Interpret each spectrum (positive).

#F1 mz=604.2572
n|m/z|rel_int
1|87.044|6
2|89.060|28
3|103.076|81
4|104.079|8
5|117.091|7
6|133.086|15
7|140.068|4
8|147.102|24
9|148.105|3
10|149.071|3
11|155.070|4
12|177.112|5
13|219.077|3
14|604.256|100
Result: Low-mass fragments fit 89.060 C4H9O2+, 87.044 C4H7O2+. Ranked ion formulas (unconfirmed): C22H42N3O16+ (91% of fragment height). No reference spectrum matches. Observed at 3.9 min.

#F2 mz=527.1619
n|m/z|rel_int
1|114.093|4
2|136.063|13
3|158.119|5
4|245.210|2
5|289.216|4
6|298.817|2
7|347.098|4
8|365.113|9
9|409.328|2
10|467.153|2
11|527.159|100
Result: Composition C18H32NaO16+; not identified further. A better scan would help confirm this. Observed at 0.5 min.

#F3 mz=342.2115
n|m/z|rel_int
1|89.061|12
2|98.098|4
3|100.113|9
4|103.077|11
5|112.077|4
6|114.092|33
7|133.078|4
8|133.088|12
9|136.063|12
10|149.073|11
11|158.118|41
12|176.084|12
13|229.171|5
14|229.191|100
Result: Low-mass fragments fit 103.077 C5H11O2+, 100.113 C6H14N+, 89.061 C4H9O2+. No formula scored well. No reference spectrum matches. Observed at 1.5 min.

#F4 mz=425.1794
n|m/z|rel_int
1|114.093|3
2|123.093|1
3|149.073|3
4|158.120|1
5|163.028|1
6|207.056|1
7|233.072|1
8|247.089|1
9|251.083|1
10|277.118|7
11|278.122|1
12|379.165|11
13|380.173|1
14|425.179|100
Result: Low-mass fragments fit 123.093 C7H11N2+, 114.093 C6H12NO+. No formula scored well. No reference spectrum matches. Observed at 2.2 min.

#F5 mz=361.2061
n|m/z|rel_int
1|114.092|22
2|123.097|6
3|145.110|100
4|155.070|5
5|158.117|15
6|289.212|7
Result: Ion formula probably C17H30NO7+. What was isolated is the M+1 isotope of that ion. Observed at 0.4 min.

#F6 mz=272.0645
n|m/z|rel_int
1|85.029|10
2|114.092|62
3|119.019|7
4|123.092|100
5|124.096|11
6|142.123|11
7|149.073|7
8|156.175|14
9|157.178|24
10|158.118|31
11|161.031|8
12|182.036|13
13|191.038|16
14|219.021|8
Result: Low-mass fragments fit 85.029 C4H5O2+. No formula scored well. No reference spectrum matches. Observed at 1.0 min.

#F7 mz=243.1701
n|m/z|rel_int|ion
1|112.076|3|
2|114.092|100|C6H12NO+
3|142.123|14|C8H16NO+
4|158.117|12|C8H16NO2+ loss of C4H7NO
Result: Likely formula C12H22N2O3 ([M+H]+, ion C12H23N2O3+). Observed at 0.6 min.
Structure candidates for C12H22N2O3 [M+H]+, most likely first: CC(=O)CCCC(=O)NCCCCNC(C)=O (in silico): 0.14 | N-(5-acetamidopentyl)-4-oxopentanamide, CC(=O)CCC(=O)NCCCCCNC(C)=O: 0.03 | something else: 0.83

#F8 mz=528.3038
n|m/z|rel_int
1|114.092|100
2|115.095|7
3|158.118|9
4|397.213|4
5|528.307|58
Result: Ranked ion formulas (unconfirmed): C23H46NO12+ (85% of fragment height). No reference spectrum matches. Observed at 4.9 min.

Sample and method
Source: Homo sapiens
Mass spectrometer: Q Exactive
Study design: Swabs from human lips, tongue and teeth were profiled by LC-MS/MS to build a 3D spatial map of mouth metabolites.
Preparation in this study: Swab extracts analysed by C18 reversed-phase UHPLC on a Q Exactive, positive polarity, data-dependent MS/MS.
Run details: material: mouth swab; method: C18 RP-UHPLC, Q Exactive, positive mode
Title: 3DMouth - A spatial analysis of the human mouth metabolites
Tags: Human, Swab, Mouth, Teeth
